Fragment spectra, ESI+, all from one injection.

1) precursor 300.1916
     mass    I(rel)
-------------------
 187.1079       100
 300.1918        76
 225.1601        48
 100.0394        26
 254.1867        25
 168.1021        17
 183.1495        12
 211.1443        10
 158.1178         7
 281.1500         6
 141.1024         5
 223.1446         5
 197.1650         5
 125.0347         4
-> Likely formula C14H25N3O4 ([M+H]+, ion C14H26N3O4+). Confidence 0.88. RT 44 s.
Peaks: m/z 100.0394 C4H6NO2+; m/z 125.0347 C5H5N2O2+; m/z 141.1024 C7H13N2O+; m/z 158.1178 C8H16NO2+; m/z 168.1021 C9H14NO2+; m/z 183.1495 C10H19N2O+; m/z 187.1079 C8H15N2O3+; m/z 197.1650 C11H21N2O+; m/z 211.1443 C11H19N2O2+ (loss of C3H7NO2); m/z 223.1446 C12H19N2O2+ (loss of C2H7NO2); m/z 225.1601 C12H21N2O2+ (loss of C2H5NO2); m/z 254.1867 C13H24N3O2+ (loss of CH2O2); m/z 300.1918 C14H26N3O4+ precursor

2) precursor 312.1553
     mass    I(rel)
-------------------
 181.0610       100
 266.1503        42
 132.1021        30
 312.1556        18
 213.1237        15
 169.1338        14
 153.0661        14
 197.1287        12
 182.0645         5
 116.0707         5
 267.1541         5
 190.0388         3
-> Likely formula C14H21N3O5 ([M+H]+, ion C14H22N3O5+). Confidence 0.84. RT 65 s.
Peaks: m/z 116.0707 C5H10NO2+; m/z 132.1021 C6H14NO2+; m/z 153.0661 C7H9N2O2+; m/z 169.1338 C9H17N2O+; m/z 181.0610 C8H9N2O3+; m/z 197.1287 C10H17N2O2+; m/z 213.1237 C10H17N2O3+ (loss of C4H5NO2); m/z 266.1503 C13H20N3O3+ (loss of CH2O2); m/z 312.1556 C14H22N3O5+ precursor

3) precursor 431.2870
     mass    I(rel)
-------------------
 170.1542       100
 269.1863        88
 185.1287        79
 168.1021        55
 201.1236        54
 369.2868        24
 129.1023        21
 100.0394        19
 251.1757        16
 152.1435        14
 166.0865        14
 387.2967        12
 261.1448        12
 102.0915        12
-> Neutral losses: CO2 to 387.2967. Tentative formulas, best first: C20H39N4O6+ (score 0.65, explains 97%). Top candidate: [M+H]+ of C20H38N4O6. If C20H39N4O6+: main product ions: 387.2967 C19H39N4O4+, 369.2868 C19H37N4O3+, 269.1863 C14H25N2O3+, 261.1448 C11H21N2O5+, 251.1757 C14H23N2O2+, 185.1287 C9H17N2O2+, 170.1542 C10H20NO+, 168.1021 C9H14NO2+, 166.0865 C9H12NO2+, 152.1435 C10H18N+, 129.1023 C6H13N2O+, 102.0915 C5H12NO+, 100.0394 C4H6NO2+. RT 88 s.

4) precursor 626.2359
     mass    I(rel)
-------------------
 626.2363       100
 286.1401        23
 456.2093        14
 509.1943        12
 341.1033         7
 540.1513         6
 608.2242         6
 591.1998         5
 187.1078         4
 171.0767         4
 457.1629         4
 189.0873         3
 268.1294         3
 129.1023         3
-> Neutral losses: H2O to 608.2242, H2O + NH3 to 591.1998. Fragments with one fitting formula: 171.0767 C7H11N2O3+, 129.1023 C6H13N2O+. RT 91 s.

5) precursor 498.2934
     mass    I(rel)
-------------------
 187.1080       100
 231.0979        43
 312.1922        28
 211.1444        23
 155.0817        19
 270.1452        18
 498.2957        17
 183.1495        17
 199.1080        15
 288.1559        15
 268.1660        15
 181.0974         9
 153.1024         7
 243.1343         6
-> Fragments with one fitting formula: 155.0817 C7H11N2O2+, 153.1024 C8H13N2O+. Tentative formulas, best first: C23H40N5O7+ (score 0.23, explains 97%). RT 119 s.

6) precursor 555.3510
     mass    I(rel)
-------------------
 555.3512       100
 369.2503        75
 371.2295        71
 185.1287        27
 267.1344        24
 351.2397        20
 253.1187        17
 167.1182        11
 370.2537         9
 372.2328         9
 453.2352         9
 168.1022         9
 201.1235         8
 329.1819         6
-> Best ion formula, uncertain: C26H47N6O7+. Confidence 0.75. RT 126 s.
Peaks: m/z 167.1182 C9H15N2O+; m/z 168.1022 C9H14NO2+; m/z 185.1287 C9H17N2O2+; m/z 253.1187 C12H17N2O4+; m/z 267.1344 C13H19N2O4+; m/z 329.1819 C14H25N4O5+; m/z 351.2397 C18H31N4O3+; m/z 369.2503 C18H33N4O4+; m/z 371.2295 C17H31N4O5+; m/z 453.2352 C21H33N4O7+; m/z 555.3512 C26H47N6O7+ precursor

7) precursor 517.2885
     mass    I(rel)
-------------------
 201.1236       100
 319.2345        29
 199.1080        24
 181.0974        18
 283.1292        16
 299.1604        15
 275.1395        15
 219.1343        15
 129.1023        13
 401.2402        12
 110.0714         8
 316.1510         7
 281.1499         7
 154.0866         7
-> Fragments with one fitting formula: 154.0866 C8H12NO2+, 129.1023 C6H13N2O+, 110.0714 C5H8N3+. RT 129 s.

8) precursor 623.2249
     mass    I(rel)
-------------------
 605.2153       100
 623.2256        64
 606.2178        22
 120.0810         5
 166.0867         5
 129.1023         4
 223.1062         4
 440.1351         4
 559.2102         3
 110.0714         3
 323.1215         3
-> Neutral losses: H2O to 605.2153. Tentative formulas, best first: C30H35ClF3N4O5+ (score 0.15, explains 89%). RT 132 s.

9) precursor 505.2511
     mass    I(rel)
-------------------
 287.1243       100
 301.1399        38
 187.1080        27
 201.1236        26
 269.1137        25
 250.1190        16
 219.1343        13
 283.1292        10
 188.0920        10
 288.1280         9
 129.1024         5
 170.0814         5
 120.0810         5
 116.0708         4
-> Fragments with one fitting formula: 129.1024 C6H13N2O+. Tentative formulas, best first: C21H37N4O10+ (score 0.30, explains 100%). RT 140 s.

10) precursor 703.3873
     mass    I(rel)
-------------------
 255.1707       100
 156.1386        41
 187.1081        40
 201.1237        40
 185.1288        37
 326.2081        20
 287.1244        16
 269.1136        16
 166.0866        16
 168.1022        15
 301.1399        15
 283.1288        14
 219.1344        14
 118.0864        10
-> Fragments with one fitting formula: 168.1022 C9H14NO2+, 166.0866 C9H12NO2+, 156.1386 C9H18NO+, 118.0864 C5H12NO2+. RT 143 s.

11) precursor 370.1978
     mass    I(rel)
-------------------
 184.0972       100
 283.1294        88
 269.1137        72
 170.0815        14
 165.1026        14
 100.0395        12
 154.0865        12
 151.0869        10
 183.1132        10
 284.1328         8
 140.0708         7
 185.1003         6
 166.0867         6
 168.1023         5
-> Tentative formulas, best first: C17H28N3O6+ (score 0.58, explains 90%). Top candidate: [M+H]+ of C17H27N3O6. If C17H28N3O6+: main product ions: 283.1294 C13H19N2O5+, 269.1137 C12H17N2O5+, 184.0972 C9H14NO3+, 183.1132 C9H15N2O2+, 170.0815 C8H12NO3+, 168.1023 C9H14NO2+, 166.0867 C9H12NO2+, 165.1026 C9H13N2O+, 154.0865 C8H12NO2+, 151.0869 C8H11N2O+, 140.0708 C7H10NO2+, 100.0395 C4H6NO2+. RT 144 s.

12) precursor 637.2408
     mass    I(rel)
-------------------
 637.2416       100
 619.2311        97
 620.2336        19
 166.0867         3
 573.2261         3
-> Neutral losses: H2O to 619.2311. RT 145 s.

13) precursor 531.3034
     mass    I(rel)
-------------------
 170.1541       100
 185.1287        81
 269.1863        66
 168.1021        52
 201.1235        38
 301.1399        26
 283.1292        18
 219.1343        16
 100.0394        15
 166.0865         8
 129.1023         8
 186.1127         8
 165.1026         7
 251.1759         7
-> Fragments with one fitting formula: 170.1541 C10H20NO+, 168.1021 C9H14NO2+, 166.0865 C9H12NO2+, 165.1026 C9H13N2O+, 129.1023 C6H13N2O+, 100.0394 C4H6NO2+. Tentative formulas, best first: C24H43N4O9+ (score 0.19, explains 94%). RT 151 s.

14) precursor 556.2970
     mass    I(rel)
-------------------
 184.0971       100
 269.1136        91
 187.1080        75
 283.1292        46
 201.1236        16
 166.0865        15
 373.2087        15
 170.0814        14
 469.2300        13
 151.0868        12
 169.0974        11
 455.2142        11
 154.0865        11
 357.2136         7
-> Likely formula C25H41N5O9 ([M+H]+, ion C25H42N5O9+). Confidence 0.77. RT 158 s.
Peaks: m/z 151.0868 C8H11N2O+; m/z 154.0865 C8H12NO2+; m/z 166.0865 C9H12NO2+; m/z 169.0974 C8H13N2O2+; m/z 170.0814 C8H12NO3+; m/z 184.0971 C9H14NO3+; m/z 187.1080 C8H15N2O3+; m/z 269.1136 C12H17N2O5+; m/z 283.1292 C13H19N2O5+; m/z 357.2136 C16H29N4O5+; m/z 373.2087 C16H29N4O6+; m/z 455.2142 C20H31N4O8+; m/z 469.2300 C21H33N4O8+ (loss of C4H9NO)

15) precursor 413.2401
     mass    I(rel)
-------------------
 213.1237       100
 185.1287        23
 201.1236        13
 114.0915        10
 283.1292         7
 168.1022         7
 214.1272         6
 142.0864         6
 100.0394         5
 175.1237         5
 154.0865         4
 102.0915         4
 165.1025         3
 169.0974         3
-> Likely formula C19H32N4O6 ([M+H]+, ion C19H33N4O6+). Confidence 0.78. RT 158 s.
Peaks: m/z 100.0394 C4H6NO2+; m/z 114.0915 C6H12NO+; m/z 142.0864 C7H12NO2+; m/z 168.1022 C9H14NO2+; m/z 175.1237 C11H15N2+; m/z 185.1287 C9H17N2O2+; m/z 213.1237 C10H17N2O3+; m/z 283.1292 C13H19N2O5+

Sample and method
Source: Streptomyces sp. CF124
Mass spectrometer: Q Exactive
Study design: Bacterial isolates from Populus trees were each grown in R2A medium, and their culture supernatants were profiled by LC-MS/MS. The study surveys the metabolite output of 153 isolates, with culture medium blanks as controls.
This injection: medium: R2A; method: C18 reverse phase, positive mode, Q Exactive; material: culture supernatant; strain: Streptomyces sp. CF124; extract: methanol-water (1:1)
Data set: Populus trees 153 microbial isolates
